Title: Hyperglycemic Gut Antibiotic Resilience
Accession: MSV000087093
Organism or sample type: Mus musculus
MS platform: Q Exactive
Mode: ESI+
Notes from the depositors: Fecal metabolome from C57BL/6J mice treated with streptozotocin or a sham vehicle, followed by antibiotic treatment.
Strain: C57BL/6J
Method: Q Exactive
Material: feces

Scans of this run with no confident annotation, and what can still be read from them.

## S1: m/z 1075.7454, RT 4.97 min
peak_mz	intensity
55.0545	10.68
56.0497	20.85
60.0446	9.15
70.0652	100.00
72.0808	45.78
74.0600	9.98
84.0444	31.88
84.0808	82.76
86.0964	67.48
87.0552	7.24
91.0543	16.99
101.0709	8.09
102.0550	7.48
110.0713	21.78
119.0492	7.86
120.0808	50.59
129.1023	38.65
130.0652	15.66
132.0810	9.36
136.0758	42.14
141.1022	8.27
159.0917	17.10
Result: Low-mass fragments fit 159.0917 C10H11N2+, 141.1022 C7H13N2O+, 132.0810 C9H10N+, 130.0652 C9H8N+, 110.0713 C5H8N3+, 102.0550 C4H8NO2+, 101.0709 C4H9N2O+, 91.0543 C7H7+, 87.0552 C3H7N2O+, 86.0964 C5H12N+, 84.0808 C5H10N+, 84.0444 C4H6NO+, 74.0600 C3H8NO+, 72.0808 C4H10N+, 70.0652 C4H8N+, 60.0446 C2H6NO+, 56.0497 C3H6N+, 55.0545 C4H7+.

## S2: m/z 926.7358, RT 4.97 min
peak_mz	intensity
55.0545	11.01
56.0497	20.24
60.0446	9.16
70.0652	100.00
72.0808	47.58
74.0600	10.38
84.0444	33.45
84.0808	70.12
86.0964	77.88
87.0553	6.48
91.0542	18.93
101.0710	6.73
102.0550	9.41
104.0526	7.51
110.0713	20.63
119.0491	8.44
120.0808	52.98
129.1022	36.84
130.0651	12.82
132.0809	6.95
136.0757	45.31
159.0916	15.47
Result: Low-mass fragments fit 159.0916 C10H11N2+, 132.0809 C9H10N+, 130.0651 C9H8N+, 110.0713 C5H8N3+, 102.0550 C4H8NO2+, 101.0710 C4H9N2O+, 91.0542 C7H7+, 87.0553 C3H7N2O+, 86.0964 C5H12N+, 84.0808 C5H10N+, 84.0444 C4H6NO+, 74.0600 C3H8NO+, 72.0808 C4H10N+, 70.0652 C4H8N+, 60.0446 C2H6NO+, 56.0497 C3H6N+, 55.0545 C4H7+.

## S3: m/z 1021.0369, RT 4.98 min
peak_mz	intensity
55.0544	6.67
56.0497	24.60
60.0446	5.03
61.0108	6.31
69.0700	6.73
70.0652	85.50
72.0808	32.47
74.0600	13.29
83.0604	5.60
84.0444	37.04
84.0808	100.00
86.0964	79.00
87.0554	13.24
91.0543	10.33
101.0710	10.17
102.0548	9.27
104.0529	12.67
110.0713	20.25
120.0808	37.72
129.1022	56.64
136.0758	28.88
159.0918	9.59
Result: Low-mass fragments fit 159.0918 C10H11N2+, 110.0713 C5H8N3+, 102.0548 C4H8NO2+, 101.0710 C4H9N2O+, 91.0543 C7H7+, 87.0554 C3H7N2O+, 86.0964 C5H12N+, 84.0808 C5H10N+, 84.0444 C4H6NO+, 83.0604 C4H7N2+, 74.0600 C3H8NO+, 72.0808 C4H10N+, 70.0652 C4H8N+, 69.0700 C5H9+, 60.0446 C2H6NO+, 56.0497 C3H6N+, 55.0544 C4H7+.

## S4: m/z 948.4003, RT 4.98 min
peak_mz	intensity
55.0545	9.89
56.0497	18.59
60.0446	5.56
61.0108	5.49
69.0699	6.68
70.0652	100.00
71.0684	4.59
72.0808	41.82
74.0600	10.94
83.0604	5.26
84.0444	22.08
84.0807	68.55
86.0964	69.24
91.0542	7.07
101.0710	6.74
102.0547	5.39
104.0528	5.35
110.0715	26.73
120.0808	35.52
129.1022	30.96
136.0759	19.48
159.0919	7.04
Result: Low-mass fragments fit 159.0919 C10H11N2+, 110.0715 C5H8N3+, 102.0547 C4H8NO2+, 101.0710 C4H9N2O+, 91.0542 C7H7+, 86.0964 C5H12N+, 84.0807 C5H10N+, 84.0444 C4H6NO+, 83.0604 C4H7N2+, 74.0600 C3H8NO+, 72.0808 C4H10N+, 70.0652 C4H8N+, 69.0699 C5H9+, 60.0446 C2H6NO+, 56.0497 C3H6N+, 55.0545 C4H7+.

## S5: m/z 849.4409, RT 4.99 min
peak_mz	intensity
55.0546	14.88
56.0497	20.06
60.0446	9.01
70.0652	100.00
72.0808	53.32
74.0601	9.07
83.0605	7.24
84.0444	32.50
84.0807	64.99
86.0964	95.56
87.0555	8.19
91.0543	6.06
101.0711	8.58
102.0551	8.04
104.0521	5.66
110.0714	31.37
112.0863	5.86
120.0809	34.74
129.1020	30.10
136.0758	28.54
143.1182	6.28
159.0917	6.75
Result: Low-mass fragments fit 159.0917 C10H11N2+, 143.1182 C7H15N2O+, 112.0863 C5H10N3+, 110.0714 C5H8N3+, 102.0551 C4H8NO2+, 101.0711 C4H9N2O+, 91.0543 C7H7+, 87.0555 C3H7N2O+, 86.0964 C5H12N+, 84.0807 C5H10N+, 84.0444 C4H6NO+, 83.0605 C4H7N2+, 74.0601 C3H8NO+, 72.0808 C4H10N+, 70.0652 C4H8N+, 60.0446 C2H6NO+, 56.0497 C3H6N+, 55.0546 C4H7+.

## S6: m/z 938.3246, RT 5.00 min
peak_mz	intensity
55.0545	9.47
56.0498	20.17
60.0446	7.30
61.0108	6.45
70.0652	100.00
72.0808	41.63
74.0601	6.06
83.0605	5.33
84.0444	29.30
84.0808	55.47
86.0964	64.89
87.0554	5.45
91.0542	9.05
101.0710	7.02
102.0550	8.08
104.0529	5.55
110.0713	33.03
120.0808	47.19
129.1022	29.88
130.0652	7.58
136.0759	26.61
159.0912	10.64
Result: Low-mass fragments fit 159.0912 C10H11N2+, 130.0652 C9H8N+, 110.0713 C5H8N3+, 102.0550 C4H8NO2+, 101.0710 C4H9N2O+, 91.0542 C7H7+, 87.0554 C3H7N2O+, 86.0964 C5H12N+, 84.0808 C5H10N+, 84.0444 C4H6NO+, 83.0605 C4H7N2+, 74.0601 C3H8NO+, 72.0808 C4H10N+, 70.0652 C4H8N+, 60.0446 C2H6NO+, 56.0498 C3H6N+, 55.0545 C4H7+.

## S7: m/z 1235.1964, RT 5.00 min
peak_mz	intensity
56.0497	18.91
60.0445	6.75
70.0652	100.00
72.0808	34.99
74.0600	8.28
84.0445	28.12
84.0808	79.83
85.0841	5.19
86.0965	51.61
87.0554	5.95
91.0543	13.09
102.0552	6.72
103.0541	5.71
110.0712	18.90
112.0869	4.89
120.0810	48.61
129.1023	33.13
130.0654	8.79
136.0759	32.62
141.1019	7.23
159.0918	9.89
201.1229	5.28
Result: Low-mass fragments fit 159.0918 C10H11N2+, 130.0654 C9H8N+, 110.0712 C5H8N3+, 103.0541 C8H7+, 102.0552 C4H8NO2+, 91.0543 C7H7+, 87.0554 C3H7N2O+, 86.0965 C5H12N+, 84.0808 C5H10N+, 84.0445 C4H6NO+, 74.0600 C3H8NO+, 72.0808 C4H10N+, 70.0652 C4H8N+, 60.0445 C2H6NO+, 56.0497 C3H6N+.

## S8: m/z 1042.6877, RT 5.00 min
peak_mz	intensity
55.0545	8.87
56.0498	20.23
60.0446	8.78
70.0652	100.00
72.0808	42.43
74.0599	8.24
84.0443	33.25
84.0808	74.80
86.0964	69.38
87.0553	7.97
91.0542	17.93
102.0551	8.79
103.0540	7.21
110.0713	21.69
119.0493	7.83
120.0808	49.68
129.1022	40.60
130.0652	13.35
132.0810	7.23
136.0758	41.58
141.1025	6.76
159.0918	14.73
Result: Low-mass fragments fit 159.0918 C10H11N2+, 141.1025 C7H13N2O+, 132.0810 C9H10N+, 130.0652 C9H8N+, 110.0713 C5H8N3+, 103.0540 C8H7+, 102.0551 C4H8NO2+, 91.0542 C7H7+, 87.0553 C3H7N2O+, 86.0964 C5H12N+, 84.0808 C5H10N+, 84.0443 C4H6NO+, 74.0599 C3H8NO+, 72.0808 C4H10N+, 70.0652 C4H8N+, 60.0446 C2H6NO+, 56.0498 C3H6N+, 55.0545 C4H7+.
